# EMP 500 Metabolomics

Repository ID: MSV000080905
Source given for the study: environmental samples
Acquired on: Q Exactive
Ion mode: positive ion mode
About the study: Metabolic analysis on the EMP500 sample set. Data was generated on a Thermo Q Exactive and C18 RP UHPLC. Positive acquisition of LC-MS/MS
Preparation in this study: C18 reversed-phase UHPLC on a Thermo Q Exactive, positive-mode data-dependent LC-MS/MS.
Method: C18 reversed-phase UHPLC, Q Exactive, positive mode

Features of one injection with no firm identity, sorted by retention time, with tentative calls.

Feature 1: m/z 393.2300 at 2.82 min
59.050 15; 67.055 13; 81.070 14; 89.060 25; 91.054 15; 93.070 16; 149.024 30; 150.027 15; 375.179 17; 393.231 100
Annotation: Fragments with one fitting formula: 93.070 C7H9+, 91.054 C7H7+, 89.060 C4H9O2+, 81.070 C6H9+, 67.055 C5H7+, 59.050 C3H7O+. Possible markers: 91.054 (benzyl or tropylium), 89.060 (polyethylene glycol unit).

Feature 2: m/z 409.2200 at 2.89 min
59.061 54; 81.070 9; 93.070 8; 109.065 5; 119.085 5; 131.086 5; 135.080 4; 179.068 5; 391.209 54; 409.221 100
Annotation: Formula candidates: C21H28F3N4O+ (90% of fragment height). Precursor loses H2O to 391.209. Fragments with one fitting formula: 135.080 C9H11O+, 131.086 C10H11+, 119.085 C9H11+, 109.065 C7H9O+, 93.070 C7H9+, 81.070 C6H9+, 59.061 C2H7N2+.

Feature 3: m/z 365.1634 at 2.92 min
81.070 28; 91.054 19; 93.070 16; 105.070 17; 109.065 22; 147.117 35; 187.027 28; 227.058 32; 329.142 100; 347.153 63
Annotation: Formula candidates: C16H29O7S+ (92% of fragment height). Precursor loses H2O to 347.153, 2 H2O to 329.142. Fragments with one fitting formula: 147.117 C11H15+, 109.065 C7H9O+, 105.070 C8H9+, 93.070 C7H9+, 91.054 C7H7+, 81.070 C6H9+. Possible markers: 91.054 (benzyl or tropylium).

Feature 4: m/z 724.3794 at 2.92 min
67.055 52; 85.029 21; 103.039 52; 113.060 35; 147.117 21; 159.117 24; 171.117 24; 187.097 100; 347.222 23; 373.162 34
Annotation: Formula candidates: C39H54N3O10+ (100% of fragment height). Fragments with one fitting formula: 171.117 C13H15+, 159.117 C12H15+, 147.117 C11H15+, 113.060 C6H9O2+, 103.039 C4H7O3+, 85.029 C4H5O2+, 67.055 C5H7+.

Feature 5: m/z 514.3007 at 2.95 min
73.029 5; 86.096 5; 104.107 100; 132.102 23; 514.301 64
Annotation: Ion formula probably C26H44NO9+. This ion alone may not settle the call.
Assigned peaks: 514.301: C26H44NO9+ precursor; 132.102: C6H14NO2+; 104.107: C5H14NO+; 86.096: C5H12N+; 73.029: C3H5O2+

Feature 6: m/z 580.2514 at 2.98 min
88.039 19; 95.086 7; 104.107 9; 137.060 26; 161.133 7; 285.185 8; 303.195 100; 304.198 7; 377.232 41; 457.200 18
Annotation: Ion formula probably C25H43NO12P+.
Assigned peaks: 457.200: C22H34O8P+ (loss of C3H9NO4); 377.232: C22H33O5+; 303.195: C19H27O3+; 285.185: C19H25O2+; 161.133: C12H17+; 137.060: C8H9O2+; 104.107: C5H14NO+; 95.086: C7H11+; 88.039: C3H6NO2+

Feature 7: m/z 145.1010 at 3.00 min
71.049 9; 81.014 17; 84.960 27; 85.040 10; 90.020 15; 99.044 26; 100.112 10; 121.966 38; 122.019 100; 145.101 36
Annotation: Ion formula probably C11H13+. This scan alone may not settle the call. Much of the strong signal is not assigned to this ion.

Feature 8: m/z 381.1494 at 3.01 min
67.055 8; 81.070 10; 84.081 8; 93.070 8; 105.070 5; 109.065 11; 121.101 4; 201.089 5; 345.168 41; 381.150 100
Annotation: Ion formula probably C20H27Cl2N2O+.
Assigned peaks: 381.150: C20H27Cl2N2O+ precursor; 121.101: C9H13+; 109.065: C7H9O+; 105.070: C8H9+; 93.070: C7H9+; 84.081: C5H10N+; 81.070: C6H9+; 67.055: C5H7+
Possible structures for C20H26Cl2N2O [M+H]+ (probability): 21% O=C(NCC12CC3CC(CC(C3)C1)C2)c1cc(NCCCl)ccc1Cl; 79% something else

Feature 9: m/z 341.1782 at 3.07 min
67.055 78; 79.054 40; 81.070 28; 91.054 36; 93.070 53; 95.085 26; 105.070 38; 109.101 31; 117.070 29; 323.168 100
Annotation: Ion formula probably C18H29O4S+.
Assigned peaks: 323.168: C18H27O3S+ (loss of H2O); 117.070: C9H9+; 109.101: C8H13+; 105.070: C8H9+; 95.085: C7H11+; 93.070: C7H9+; 91.054: C7H7+; 81.070: C6H9+; 79.054: C6H7+; 67.055: C5H7+

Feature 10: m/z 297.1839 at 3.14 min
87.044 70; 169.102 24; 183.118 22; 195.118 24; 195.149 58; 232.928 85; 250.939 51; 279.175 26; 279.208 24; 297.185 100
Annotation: Ion formula probably C20H25O2+.

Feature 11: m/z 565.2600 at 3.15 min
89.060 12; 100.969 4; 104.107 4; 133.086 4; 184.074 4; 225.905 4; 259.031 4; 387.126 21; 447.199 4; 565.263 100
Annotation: Fragments with one fitting formula: 133.086 C6H13O3+, 104.107 C5H14NO+, 89.060 C4H9O2+. Possible markers: 133.086 (polyethylene glycol unit), 104.107 (choline), 89.060 (polyethylene glycol unit).

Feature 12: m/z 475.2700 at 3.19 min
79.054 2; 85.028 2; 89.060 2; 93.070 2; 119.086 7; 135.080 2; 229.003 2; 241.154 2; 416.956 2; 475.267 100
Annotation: Ion formula probably C27H39O7+. This scan alone may not settle the call.
Assigned peaks: 475.267: C27H39O7+ precursor; 135.080: C9H11O+; 119.086: C9H11+; 93.070: C7H9+; 85.028: C4H5O2+; 79.054: C6H7+

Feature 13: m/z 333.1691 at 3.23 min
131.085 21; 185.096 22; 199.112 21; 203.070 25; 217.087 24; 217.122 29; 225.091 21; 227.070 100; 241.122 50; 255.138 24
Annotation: Ion formula C19H25O5+; adduct and structure open.
Assigned peaks: 255.138: C17H19O2+ (loss of C2H6O3); 241.122: C16H17O2+ (loss of C3H8O3); 217.122: C14H17O2+ (loss of C5H8O3); 217.087: C13H13O3+ (loss of C6H12O2); 203.070: C12H11O3+ (loss of C7H14O2); 199.112: C14H15O+ (loss of C5H10O4); 185.096: C13H13O+ (loss of C6H12O4); 131.085: C10H11+

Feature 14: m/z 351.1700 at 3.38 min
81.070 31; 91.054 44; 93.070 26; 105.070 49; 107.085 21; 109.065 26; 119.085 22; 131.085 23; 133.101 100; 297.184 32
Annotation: Ion formula probably C20H28ClO3+.
Assigned peaks: 297.184: C20H25O2+ (loss of H3ClO); 133.101: C10H13+; 131.085: C10H11+; 119.085: C9H11+; 109.065: C7H9O+; 107.085: C8H11+; 105.070: C8H9+; 93.070: C7H9+; 91.054: C7H7+; 81.070: C6H9+

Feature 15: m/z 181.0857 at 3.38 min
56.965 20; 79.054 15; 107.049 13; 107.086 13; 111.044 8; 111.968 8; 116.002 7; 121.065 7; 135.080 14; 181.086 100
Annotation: Ion formula C10H13O3+; adduct and structure open.
Assigned peaks: 181.086: C10H13O3+ precursor; 135.080: C9H11O+ (loss of CH2O2); 121.065: C8H9O+ (loss of C2H4O2); 111.044: C6H7O2+ (loss of C4H6O); 107.086: C8H11+ (loss of C2H2O3); 107.049: C7H7O+ (loss of C3H6O2); 79.054: C6H7+ (loss of C4H6O3)
